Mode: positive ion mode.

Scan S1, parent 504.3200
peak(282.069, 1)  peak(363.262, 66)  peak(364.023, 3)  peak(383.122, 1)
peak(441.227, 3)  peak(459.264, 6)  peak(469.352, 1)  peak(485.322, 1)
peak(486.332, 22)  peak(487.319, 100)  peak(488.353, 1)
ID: Best ion formula, uncertain: C29H47NO4P+. Another ion of the same compound would help confirm this. Estimated probability 0.56. tR 863 s.

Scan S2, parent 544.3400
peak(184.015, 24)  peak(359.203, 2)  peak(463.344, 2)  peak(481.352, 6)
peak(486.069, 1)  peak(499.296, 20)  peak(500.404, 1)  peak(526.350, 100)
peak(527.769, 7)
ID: Ion formula C28H51NO7P+; adduct and structure open. A better scan would help confirm this. Much of the strong signal is not assigned to this ion. tR 867 s.

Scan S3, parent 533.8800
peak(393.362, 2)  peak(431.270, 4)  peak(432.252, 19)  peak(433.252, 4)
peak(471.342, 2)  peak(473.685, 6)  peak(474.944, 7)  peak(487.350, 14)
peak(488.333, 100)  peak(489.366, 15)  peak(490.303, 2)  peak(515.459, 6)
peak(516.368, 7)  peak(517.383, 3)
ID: Likely inorganic or metal-containing ion. A better scan would help confirm this. Estimated probability 0.78. tR 869 s.

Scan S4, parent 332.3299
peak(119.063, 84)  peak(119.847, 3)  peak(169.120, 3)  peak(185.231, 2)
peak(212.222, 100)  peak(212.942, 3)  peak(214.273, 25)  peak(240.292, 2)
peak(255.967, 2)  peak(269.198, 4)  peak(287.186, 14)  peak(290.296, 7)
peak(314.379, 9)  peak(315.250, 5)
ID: Ion formula C23H42N+; adduct and structure open. A better scan would help confirm this. Much of the strong signal is not assigned to this ion. tR 877 s.

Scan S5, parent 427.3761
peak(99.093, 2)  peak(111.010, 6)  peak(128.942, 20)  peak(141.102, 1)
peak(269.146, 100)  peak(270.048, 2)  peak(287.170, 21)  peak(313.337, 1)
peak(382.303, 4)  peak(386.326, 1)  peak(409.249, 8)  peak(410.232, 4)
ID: Ion formula C26H51O4+; adduct and structure open. A better scan would help confirm this. Much of the strong signal is not assigned to this ion. tR 881 s.

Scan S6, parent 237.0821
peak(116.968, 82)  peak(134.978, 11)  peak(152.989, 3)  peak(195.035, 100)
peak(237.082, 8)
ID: Reads as calcium adduct ion (CaC8H21O3S+). Estimated probability 0.93. tR 883 s.

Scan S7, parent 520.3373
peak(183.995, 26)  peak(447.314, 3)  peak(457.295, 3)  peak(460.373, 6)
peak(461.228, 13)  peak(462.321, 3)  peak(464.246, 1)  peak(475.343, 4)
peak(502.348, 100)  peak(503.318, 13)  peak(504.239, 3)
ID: Ion formula C26H51NO7P+; adduct and structure open. A better scan would help confirm this. Much of the strong signal is not assigned to this ion. tR 889 s.

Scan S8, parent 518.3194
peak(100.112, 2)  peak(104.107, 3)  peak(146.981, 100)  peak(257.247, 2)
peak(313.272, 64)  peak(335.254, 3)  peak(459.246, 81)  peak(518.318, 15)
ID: Losses from the precursor: C3H9N to 459.246. Main product ions: 459.246 C21H41NaO7P+, 146.981 C2H5NaO4P+. Ion C24H50NNaO7P+, likely [M+Na]+ of C24H50NO7P; structure open. Class: Glycerophospholipids. Estimated probability 1.00. tR 892 s.

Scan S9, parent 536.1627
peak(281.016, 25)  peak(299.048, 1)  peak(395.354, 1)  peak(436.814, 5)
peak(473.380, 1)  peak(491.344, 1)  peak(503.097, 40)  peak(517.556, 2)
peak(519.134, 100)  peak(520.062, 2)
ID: Likely siloxane background ion. A better scan would help confirm this. Estimated probability 0.93. tR 895 s.

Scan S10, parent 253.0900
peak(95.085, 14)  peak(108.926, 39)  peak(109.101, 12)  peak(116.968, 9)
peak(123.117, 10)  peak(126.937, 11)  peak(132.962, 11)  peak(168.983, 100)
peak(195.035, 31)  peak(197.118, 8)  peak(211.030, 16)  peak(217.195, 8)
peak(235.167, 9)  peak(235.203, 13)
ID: Small ions: 123.117 C9H15+, 109.101 C8H13+, 95.085 C7H11+. No formula scored well. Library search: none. tR 901 s.

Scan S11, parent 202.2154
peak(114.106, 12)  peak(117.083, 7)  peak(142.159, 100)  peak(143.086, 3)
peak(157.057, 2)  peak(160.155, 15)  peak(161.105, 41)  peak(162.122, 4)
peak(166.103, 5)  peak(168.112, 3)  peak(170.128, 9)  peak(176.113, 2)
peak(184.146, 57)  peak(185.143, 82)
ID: Best ion formula, uncertain: C12H28NO+. Much of the strong signal is not assigned to this ion. tR 907 s.

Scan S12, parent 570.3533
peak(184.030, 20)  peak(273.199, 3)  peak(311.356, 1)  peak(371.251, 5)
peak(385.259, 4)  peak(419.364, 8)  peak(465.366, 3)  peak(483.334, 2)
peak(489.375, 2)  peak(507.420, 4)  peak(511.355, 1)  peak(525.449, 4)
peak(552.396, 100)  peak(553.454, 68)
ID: Ion formula C30H53NO7P+; adduct and structure open. A better scan would help confirm this. Much of the strong signal is not assigned to this ion. tR 922 s.

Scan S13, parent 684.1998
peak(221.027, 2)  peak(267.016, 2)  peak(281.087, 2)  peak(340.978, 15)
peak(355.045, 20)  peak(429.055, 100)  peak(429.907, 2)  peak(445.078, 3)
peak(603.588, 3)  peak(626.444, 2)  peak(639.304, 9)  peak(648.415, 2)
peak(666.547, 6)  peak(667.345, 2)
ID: Likely siloxane background ion. A better scan would help confirm this. Estimated probability 0.93. tR 927 s.

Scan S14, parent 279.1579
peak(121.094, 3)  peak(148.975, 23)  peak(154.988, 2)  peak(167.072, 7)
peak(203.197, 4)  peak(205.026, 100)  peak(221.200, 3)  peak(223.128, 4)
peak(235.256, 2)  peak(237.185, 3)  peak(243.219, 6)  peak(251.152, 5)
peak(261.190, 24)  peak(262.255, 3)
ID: Ion formula C16H23O4+; adduct and structure open. A better scan would help confirm this. Much of the strong signal is not assigned to this ion. tR 936 s.

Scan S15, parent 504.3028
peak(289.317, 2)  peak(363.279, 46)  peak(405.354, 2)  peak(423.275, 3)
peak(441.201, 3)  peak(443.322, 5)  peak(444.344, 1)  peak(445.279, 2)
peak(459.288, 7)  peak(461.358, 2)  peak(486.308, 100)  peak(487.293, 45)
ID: Ion formula C25H47NO7P+; adduct and structure open. A better scan would help confirm this. Much of the strong signal is not assigned to this ion. tR 942 s.

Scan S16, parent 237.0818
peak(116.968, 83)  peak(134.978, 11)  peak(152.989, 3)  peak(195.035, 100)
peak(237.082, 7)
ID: Reads as calcium adduct ion (CaC8H21O3S+). Estimated probability 0.93. tR 945 s.

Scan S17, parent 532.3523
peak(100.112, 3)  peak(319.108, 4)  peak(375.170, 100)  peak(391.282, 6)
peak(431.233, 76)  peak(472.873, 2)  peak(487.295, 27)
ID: Losses from the precursor: C2H7N to 487.295. Tentative formulas, best first: C31H51NO4P+ (score 0.31, explains 95%). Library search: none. tR 947 s.

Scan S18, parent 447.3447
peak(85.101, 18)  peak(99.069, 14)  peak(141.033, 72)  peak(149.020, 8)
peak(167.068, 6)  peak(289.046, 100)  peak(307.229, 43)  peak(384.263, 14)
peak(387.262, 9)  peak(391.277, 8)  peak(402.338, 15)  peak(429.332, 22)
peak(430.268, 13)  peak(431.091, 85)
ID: Best ion formula, uncertain: C28H47O4+. Much of the strong signal is not assigned to this ion. tR 952 s.

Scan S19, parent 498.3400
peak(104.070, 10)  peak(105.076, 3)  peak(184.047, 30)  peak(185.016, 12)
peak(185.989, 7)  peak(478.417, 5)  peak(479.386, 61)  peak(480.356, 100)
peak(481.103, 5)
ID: Best ion formula, uncertain: C27H48NO7+. A better scan would help confirm this. Much of the strong signal is not assigned to this ion. tR 956 s.

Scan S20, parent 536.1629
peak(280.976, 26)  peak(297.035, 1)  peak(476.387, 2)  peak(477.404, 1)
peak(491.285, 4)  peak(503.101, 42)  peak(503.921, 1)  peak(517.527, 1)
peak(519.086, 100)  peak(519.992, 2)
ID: Likely siloxane background ion. A better scan would help confirm this. Estimated probability 0.93. tR 958 s.

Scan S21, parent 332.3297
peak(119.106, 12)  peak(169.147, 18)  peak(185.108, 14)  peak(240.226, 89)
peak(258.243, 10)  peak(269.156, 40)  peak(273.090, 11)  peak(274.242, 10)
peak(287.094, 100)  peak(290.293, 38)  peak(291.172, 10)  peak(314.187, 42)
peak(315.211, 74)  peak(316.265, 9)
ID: Ion formula C23H42N+; adduct and structure open. A better scan would help confirm this. Much of the strong signal is not assigned to this ion. tR 961 s.

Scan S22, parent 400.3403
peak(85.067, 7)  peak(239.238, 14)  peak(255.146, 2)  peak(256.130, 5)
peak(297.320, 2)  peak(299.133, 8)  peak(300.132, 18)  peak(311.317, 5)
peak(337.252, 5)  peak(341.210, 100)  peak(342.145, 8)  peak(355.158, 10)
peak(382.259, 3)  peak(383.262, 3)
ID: Best ion formula, uncertain: C23H46NO4+. Much of the strong signal is not assigned to this ion. tR 963 s.

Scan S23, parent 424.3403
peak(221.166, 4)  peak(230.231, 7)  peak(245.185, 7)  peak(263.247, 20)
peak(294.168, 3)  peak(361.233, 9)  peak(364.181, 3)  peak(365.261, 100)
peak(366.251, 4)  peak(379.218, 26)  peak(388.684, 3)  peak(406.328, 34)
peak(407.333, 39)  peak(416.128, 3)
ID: Best ion formula, uncertain: C25H46NO4+. Much of the strong signal is not assigned to this ion. tR 967 s.

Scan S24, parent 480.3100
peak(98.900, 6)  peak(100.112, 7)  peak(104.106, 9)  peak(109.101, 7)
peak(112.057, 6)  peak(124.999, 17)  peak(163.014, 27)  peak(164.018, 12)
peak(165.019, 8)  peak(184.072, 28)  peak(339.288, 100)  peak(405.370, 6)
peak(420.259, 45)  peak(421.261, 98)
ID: Small ions: 109.101 C8H13+, 104.106 C5H14NO+, 100.112 C6H14N+. No formula scored well. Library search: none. tR 974 s.

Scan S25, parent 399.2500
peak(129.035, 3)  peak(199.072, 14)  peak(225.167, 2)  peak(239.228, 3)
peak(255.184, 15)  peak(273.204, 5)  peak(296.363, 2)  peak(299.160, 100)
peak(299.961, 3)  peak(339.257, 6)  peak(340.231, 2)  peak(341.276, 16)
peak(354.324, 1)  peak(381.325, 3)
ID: Main product ions: 299.160 C12H28O6P+, 199.072 C6H16O5P+. [M+H]+ of C18H39O7P; a weak lead is Tri(butoxyethyl)phosphate, CCCCOCCOP(=O)(OCCOCCCC)OCCOCCCC or something close to it. Estimated probability 0.58. tR 985 s.
Chance of each structure for C18H39O7P [M+H]+: Tri(butoxyethyl)phosphate, CCCCOCCOP(=O)(OCCOCCCC)OCCOCCCC, p=41% | none of these, p=59%

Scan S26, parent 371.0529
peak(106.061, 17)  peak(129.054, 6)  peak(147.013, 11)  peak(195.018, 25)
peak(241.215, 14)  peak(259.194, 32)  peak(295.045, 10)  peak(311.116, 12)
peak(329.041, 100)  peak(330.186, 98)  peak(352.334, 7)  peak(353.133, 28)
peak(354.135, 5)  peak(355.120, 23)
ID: Likely metal adduct ion. A better scan would help confirm this. Estimated probability 0.66. tR 991 s.

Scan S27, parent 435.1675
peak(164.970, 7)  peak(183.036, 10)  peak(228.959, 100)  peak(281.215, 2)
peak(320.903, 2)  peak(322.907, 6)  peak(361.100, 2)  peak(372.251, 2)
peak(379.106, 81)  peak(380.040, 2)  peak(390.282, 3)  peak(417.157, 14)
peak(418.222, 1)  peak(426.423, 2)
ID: Losses from the precursor: H2O to 417.157, C4H8 to 379.106. Ion C19H33O7P2+, likely [M+H]+ of C19H32O7P2; structure open. Class: Benzene and substituted derivatives. A better scan would help confirm this. Estimated probability 0.88. tR 997 s.
Chance of each structure for C19H32O7P2 [M+H]+: CC(C)(C)c1ccc(OP2OCC(CO)(COP(O)O)CO2)c(C(C)(C)C)c1 (in silico), p=16% | none of these, p=84%

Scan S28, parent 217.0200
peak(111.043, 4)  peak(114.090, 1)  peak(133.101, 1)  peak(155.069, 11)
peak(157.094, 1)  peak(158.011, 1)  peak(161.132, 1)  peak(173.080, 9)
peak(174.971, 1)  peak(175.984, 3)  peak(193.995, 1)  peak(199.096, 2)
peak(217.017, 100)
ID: No formula scored well. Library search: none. tR 1000 s.

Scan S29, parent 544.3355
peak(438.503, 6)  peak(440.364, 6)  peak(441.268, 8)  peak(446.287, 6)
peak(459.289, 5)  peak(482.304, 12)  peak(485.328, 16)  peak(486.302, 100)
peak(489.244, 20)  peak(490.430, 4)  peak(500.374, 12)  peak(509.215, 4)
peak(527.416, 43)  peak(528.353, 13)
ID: Best ion formula, uncertain: C26H52NNaO7P+. A better scan would help confirm this. tR 1002 s.

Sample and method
Organism or sample type: Mus musculus
Mass spectrometer: LTQ Orbitrap Velos
Method: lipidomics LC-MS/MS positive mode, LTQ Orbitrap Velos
Material: lung
Time: 1 days
Title: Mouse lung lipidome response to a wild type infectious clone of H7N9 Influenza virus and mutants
Tags: omics, lipidomics, H7N9
